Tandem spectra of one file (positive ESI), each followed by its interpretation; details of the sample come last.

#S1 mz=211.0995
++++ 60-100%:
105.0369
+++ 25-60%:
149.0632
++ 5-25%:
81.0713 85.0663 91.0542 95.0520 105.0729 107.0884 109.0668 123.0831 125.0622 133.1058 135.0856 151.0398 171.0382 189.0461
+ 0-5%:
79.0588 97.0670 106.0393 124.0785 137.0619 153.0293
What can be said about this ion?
Ion formula C11H15O4+; adduct and structure open. This scan alone may not settle the call. Some main peaks are unassigned, so the spectrum may be mixed. RT = 3.5 min

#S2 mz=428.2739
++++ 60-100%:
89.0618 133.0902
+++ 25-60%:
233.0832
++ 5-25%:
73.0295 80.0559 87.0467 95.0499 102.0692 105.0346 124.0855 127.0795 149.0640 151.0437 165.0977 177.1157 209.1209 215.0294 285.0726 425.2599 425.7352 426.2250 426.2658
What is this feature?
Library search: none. No confident formula. Low-mass fragments fit 73.0295 C3H5O2+. RT = 3.8 min

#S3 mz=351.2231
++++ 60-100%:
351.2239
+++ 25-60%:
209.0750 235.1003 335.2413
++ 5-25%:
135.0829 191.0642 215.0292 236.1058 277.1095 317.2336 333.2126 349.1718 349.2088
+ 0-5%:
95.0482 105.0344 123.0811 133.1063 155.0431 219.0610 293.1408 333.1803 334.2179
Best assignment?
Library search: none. No confident formula. Mass differences fit H2O to 333.2126, H2S to 317.2336. RT = 3.9 min

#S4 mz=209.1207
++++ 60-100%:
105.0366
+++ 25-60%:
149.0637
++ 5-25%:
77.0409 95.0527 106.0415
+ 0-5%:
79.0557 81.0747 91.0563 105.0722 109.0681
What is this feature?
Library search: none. Formula candidates: C9H21O3S+ (64% of fragment height). If right, neutral C9H20O3S, [M+H]+. Under C9H21O3S+: fragments: 149.0637 C6H13O2S+, 105.0366 C4H9OS+, 91.0563 C4H11S+, 79.0557 C6H7+, 77.0409 C3H9S+. RT = 4.0 min

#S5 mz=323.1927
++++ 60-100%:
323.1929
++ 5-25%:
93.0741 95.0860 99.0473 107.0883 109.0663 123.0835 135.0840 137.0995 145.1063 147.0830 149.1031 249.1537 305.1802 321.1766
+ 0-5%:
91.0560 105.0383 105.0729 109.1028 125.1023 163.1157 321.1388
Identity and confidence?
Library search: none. No confident formula. Mass differences fit H2O to 305.1802. Low-mass fragments fit 109.1028 C8H13+. RT = 4.1 min

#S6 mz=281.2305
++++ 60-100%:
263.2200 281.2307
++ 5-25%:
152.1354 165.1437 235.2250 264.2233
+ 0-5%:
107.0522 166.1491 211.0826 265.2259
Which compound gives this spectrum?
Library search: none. No confident formula. Mass differences fit H2O to 263.2200, CH2O2 to 235.2250. RT = 4.1 min

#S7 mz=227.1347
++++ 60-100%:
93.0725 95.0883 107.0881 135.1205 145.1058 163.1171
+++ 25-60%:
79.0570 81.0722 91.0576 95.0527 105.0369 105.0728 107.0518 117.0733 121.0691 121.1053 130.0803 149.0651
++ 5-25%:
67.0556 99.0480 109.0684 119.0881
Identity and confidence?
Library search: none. No confident formula. Mass differences fit CH2O2 + H2O to 163.1171. Low-mass fragments fit 67.0556 C5H7+. RT = 4.1 min

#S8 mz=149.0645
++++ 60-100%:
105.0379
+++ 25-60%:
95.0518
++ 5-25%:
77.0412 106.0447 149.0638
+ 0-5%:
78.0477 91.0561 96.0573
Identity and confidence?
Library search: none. Formula candidates: C6H13O2S+ (81% of fragment height). RT = 4.2 min

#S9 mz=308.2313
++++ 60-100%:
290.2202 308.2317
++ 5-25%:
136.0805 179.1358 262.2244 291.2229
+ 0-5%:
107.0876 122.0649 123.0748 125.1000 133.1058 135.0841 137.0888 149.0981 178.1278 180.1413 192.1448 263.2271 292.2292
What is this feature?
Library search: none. Formula candidates: C17H30N3O2+ (29% of fragment height). Mass differences fit H2O to 290.2202, CH2O2 to 262.2244. RT = 4.3 min

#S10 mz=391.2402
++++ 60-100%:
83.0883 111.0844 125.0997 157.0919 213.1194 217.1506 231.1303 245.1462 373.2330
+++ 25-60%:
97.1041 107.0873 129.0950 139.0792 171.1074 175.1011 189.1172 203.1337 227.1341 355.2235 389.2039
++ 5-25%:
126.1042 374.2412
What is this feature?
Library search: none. No confident formula. Mass differences fit H2O to 373.2330. Low-mass fragments fit 107.0873 C8H11+. RT = 4.4 min

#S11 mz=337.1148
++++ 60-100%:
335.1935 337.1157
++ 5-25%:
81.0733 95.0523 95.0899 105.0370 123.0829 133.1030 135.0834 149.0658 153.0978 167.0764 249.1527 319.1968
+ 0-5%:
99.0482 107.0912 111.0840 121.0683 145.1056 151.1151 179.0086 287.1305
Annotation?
Best ion formula, uncertain: C17H18N2NaO4+. Another ion of the same compound would help confirm this. RT = 4.5 min

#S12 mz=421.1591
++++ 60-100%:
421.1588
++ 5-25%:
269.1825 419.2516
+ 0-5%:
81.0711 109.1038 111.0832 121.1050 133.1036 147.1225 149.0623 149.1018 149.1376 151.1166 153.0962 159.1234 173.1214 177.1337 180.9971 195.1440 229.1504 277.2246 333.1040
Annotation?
Best ion formula, uncertain: C23H26NaO6+. Another ion of the same compound would help confirm this. RT = 4.5 min

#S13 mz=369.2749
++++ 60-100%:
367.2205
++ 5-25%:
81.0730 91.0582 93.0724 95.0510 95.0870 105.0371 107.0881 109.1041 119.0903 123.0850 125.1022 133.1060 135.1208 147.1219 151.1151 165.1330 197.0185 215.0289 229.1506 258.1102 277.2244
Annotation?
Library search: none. No confident formula. Low-mass fragments fit 95.0870 C7H11+, 95.0510 C6H7O+. RT = 4.5 min

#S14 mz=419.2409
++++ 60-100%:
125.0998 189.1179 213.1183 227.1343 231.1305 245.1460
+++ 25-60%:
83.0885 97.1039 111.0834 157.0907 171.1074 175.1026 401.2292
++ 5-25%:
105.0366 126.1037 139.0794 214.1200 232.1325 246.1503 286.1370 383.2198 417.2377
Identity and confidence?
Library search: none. No confident formula. Mass differences fit H2O to 401.2292, 2 H2O to 383.2198. RT = 4.6 min

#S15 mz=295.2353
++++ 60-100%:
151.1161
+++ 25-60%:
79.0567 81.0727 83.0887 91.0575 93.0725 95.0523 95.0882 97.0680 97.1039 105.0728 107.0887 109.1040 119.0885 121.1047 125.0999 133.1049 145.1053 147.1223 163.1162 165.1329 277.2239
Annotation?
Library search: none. No confident formula. Mass differences fit H2O to 277.2239. RT = 4.7 min

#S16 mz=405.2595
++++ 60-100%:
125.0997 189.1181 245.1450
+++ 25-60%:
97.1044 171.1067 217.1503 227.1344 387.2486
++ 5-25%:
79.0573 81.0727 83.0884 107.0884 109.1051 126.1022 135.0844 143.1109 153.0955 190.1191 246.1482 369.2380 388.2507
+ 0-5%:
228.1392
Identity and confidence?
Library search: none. No confident formula. Mass differences fit H2O to 387.2486, 2 H2O to 369.2380. RT = 4.7 min

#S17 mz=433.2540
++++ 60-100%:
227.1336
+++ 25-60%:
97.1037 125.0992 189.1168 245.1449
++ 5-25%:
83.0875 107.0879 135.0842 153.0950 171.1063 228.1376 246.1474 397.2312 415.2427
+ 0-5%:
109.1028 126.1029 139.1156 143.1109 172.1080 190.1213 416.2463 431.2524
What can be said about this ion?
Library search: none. No confident formula. Mass differences fit H2O to 415.2427, 2 H2O to 397.2312. Low-mass fragments fit 83.0875 C6H11+. RT = 4.9 min

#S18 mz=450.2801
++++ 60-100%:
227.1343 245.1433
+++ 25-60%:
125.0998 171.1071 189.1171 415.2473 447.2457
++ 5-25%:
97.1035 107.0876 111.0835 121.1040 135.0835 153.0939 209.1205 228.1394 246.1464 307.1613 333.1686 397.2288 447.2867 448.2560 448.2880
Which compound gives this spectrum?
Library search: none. No confident formula. Low-mass fragments fit 107.0876 C8H11+. RT = 4.9 min

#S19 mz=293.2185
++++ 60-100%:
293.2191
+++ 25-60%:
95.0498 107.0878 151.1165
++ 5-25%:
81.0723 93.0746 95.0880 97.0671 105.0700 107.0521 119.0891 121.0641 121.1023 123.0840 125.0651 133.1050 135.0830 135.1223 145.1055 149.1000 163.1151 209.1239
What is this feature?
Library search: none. No confident formula. RT = 4.9 min

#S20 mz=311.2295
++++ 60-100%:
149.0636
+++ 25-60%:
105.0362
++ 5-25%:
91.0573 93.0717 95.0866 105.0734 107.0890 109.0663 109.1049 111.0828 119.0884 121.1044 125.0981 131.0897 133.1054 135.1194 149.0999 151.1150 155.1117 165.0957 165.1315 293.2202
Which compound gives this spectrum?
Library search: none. No confident formula. Mass differences fit H2O to 293.2202. Low-mass fragments fit 95.0866 C7H11+, 93.0717 C7H9+. RT = 5.0 min

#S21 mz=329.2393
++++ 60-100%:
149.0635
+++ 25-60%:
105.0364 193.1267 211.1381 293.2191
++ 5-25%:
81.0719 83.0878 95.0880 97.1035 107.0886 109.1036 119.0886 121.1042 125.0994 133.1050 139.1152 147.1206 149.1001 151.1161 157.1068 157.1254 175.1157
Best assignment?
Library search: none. No confident formula. Mass differences fit 2 H2O to 293.2191. Low-mass fragments fit 81.0719 C6H9+. RT = 5.0 min

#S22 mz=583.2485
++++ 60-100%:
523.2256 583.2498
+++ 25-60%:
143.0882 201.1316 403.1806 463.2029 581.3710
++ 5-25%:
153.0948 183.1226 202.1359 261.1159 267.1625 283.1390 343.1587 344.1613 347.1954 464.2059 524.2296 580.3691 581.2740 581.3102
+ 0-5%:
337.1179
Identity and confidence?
Best ion formula, uncertain: C33H35N4O6+. This scan alone may not settle the call. Estimated probability 0.75. RT = 5.1 min.
Chance of each structure for C33H34N4O6 [M+H]+: C=CC1=C(C)C(=O)NC1=Cc1[nH]c(Cc2[nH]c3c(c2CCC(=O)O)C(C)C2=C(C=C)C(=O)NC2=C3)c(CCC(=O)O)c1C, p=0.05; C=Cc1c(C=C2NC(=O)C(CCC(=O)O)=C2C)[nH]c(C=c2[nH]c(=CC3=NC(=O)C(CCC(=O)O)=C3C)c(C)c2C=C)c1C, p=0.05; C=CC1=C(C)C(=Cc2[nH]c(C=C3NC(=O)C(CCC(=O)O)=C3C)c(C)c2C=C)N=C1C=C1NC(=O)C(CCC(=O)O)=C1C, p=0.03; none of these, p=0.87
Fragment ions: 183.1226: C8H15N4O+; 261.1159: C16H13N4+; 283.1390: C12H19N4O4+; 523.2256: C32H31N2O5+ (CH4N2O lost); 583.2498: C33H35N4O6+ precursor

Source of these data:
Species: Homo sapiens
Mass spectrometer: maXis
Preparation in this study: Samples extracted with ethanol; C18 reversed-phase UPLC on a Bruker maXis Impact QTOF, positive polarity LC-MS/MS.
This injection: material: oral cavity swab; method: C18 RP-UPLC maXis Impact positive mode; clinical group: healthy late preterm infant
